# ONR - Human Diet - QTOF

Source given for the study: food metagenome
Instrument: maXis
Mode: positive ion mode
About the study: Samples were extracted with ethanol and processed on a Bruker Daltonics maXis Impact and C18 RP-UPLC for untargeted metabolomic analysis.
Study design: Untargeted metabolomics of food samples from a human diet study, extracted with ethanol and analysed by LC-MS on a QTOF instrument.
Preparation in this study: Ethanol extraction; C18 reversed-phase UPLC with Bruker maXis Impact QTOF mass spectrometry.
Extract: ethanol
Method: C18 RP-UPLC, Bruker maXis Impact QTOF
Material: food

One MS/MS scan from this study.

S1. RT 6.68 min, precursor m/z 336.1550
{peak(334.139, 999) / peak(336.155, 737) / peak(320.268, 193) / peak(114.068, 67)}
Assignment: Composition C19H23NNaO3+; not identified further. This ion alone may not settle the call.
